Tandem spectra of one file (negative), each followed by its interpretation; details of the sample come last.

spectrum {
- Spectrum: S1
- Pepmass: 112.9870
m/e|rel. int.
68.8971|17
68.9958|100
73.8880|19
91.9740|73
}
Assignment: Reads as inorganic or metal-containing ion. (p = 0.65). Eluted at 154 s. Energy setting: 53.

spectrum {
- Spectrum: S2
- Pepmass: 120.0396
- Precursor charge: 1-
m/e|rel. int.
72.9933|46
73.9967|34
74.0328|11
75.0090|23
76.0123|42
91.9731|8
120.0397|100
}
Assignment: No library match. No formula scored well. Eluted at 167 s. Energy setting: 53.

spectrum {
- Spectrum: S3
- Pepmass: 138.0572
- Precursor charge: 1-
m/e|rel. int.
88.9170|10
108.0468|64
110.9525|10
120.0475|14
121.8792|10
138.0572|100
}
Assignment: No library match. Candidate ion formulas, none certain: C4H9FNO3- 1.00. Top candidate: [M-H]- of C4H10FNO3. Under C4H9FNO3-: fragment formulas: 120.0475 C4H7FNO2-, 108.0468 C3H7FNO2-. Neutral losses: H2O to 120.0475, CH2O to 108.0468. Eluted at 177 s. Energy setting: 53.

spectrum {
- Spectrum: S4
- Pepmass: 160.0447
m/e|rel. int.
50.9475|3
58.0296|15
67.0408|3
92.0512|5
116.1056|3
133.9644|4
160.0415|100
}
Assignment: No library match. No formula scored well. The spectrum may be mixed. Eluted at 180 s. Energy setting: 53.

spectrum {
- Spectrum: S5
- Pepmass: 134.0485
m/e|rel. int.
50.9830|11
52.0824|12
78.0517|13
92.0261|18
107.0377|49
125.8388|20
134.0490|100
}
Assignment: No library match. No formula scored well. Neutral losses: HCN to 107.0377. Eluted at 294 s. Energy setting: 53.

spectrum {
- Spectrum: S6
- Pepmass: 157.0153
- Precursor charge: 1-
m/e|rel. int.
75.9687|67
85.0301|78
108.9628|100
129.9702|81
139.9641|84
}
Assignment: Reads as inorganic or metal-containing ion. (p = 0.65). Eluted at 300 s. Energy setting: 53.

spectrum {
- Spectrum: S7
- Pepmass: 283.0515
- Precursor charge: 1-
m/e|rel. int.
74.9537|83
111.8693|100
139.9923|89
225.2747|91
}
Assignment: Tentative composition C15H8FN2O3-. Some main peaks are unassigned, so the spectrum may be mixed. Eluted at 307 s. Energy setting: 53.

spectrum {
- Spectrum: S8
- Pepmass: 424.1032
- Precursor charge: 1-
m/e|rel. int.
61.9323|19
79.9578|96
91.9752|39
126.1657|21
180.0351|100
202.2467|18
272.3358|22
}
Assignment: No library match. No formula scored well. Eluted at 333 s. Energy setting: 53.

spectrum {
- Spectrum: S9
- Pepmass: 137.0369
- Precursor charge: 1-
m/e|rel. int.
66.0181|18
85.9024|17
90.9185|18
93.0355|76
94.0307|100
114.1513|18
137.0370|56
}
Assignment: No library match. No formula scored well. Neutral losses: HNCO to 94.0307. Eluted at 361 s. Energy setting: 53.

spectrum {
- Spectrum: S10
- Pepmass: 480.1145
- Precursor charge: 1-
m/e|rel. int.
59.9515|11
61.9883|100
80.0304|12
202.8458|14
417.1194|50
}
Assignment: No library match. Candidate ion formulas, none certain: C21H22NO12- 0.56. Eluted at 393 s. Energy setting: 53.

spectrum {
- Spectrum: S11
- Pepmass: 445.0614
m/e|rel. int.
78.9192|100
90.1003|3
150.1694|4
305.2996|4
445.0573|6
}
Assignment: Reads as inorganic or metal-containing ion. (p = 0.65). Eluted at 470 s. Energy setting: 53.

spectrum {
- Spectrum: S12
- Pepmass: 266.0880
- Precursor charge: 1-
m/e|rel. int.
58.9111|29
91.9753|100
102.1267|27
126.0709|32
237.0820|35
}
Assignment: Tentative composition C9H16NO8-. Some main peaks are unassigned, so the spectrum may be mixed. Eluted at 486 s. Energy setting: 53.

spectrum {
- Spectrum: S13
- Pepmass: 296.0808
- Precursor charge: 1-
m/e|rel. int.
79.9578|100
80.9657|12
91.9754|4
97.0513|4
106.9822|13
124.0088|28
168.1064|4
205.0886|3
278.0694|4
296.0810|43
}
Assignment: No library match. Candidate ion formulas, none certain: C10H18NO7S- 0.21. Eluted at 520 s. Energy setting: 53.

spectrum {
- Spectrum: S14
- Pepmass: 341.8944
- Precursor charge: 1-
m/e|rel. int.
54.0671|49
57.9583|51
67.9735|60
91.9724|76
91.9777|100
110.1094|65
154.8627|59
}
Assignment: Reads as inorganic or metal-containing ion. (p = 0.65). Eluted at 578 s. Energy setting: 53.

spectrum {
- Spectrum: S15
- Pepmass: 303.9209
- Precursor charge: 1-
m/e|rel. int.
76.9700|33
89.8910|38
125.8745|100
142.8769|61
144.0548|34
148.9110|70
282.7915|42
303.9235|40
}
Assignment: Reads as inorganic or metal-containing ion. (p = 0.65). Eluted at 578 s. Energy setting: 53.

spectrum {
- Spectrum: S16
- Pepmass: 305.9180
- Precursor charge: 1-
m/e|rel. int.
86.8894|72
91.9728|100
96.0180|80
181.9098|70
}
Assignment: Reads as inorganic or metal-containing ion. (p = 0.65). Eluted at 578 s. Energy setting: 53.

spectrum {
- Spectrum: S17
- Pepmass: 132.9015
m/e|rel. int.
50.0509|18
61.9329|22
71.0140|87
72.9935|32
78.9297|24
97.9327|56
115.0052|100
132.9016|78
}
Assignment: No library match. No formula scored well. Eluted at 603 s. Energy setting: 53.

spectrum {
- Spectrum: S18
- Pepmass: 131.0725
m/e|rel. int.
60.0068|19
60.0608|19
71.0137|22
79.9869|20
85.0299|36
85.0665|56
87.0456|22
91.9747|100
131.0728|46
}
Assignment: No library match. No formula scored well. Neutral losses: CH2O2 to 85.0665. The spectrum may be mixed. Eluted at 662 s. Energy setting: 53.

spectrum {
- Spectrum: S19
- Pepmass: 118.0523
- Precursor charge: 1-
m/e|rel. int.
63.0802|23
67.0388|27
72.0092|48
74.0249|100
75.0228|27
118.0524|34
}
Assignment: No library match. No formula scored well. Eluted at 865 s. Energy setting: 53.

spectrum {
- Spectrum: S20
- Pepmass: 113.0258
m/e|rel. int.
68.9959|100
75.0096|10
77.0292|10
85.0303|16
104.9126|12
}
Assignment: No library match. No formula scored well. The spectrum may be mixed. Eluted at 892 s. Energy setting: 53.

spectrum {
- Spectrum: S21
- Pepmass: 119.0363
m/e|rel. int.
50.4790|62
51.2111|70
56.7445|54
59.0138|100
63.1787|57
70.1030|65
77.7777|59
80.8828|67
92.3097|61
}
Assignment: Tentative composition C5H3N4-. Some main peaks are unassigned, so the spectrum may be mixed. The spectrum may be mixed. Eluted at 912 s. Energy setting: 53.

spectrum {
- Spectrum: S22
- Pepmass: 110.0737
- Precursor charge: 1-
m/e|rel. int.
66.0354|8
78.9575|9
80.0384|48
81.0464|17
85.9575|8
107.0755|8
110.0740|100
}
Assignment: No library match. No formula scored well. Eluted at 965 s. Energy setting: 53.

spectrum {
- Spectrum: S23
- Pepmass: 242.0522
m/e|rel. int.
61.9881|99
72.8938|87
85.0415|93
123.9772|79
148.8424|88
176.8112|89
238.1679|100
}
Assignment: Reads as inorganic or metal-containing ion. (p = 0.65). Eluted at 1070 s. Energy setting: 53.

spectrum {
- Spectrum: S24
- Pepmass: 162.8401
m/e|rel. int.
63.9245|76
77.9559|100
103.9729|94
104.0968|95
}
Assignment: Reads as inorganic or metal-containing ion. (p = 0.65). Eluted at 1077 s. Energy setting: 53.

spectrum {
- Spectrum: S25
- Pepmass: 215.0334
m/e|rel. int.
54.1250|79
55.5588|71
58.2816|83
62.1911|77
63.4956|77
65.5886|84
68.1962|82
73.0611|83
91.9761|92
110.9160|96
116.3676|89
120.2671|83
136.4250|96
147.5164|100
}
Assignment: Tentative composition C7H8ClN4O2-. Another ion of the same compound would help confirm this. Some main peaks are unassigned, so the spectrum may be mixed. Eluted at 1077 s. Energy setting: 53.

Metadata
Organism: Rattus norvegicus
Instrument: Thermo Q Exactive Orbitrap
Run details: health: chronic social isolation (depression model); dose: 15 mg/kg/day; material: serum; treatment: fluoxetine; time: 3 weeks treatment; chromatography: HILIC; SeQuant ZIC-HILIC (150 x 2.1mm,5um)
Project: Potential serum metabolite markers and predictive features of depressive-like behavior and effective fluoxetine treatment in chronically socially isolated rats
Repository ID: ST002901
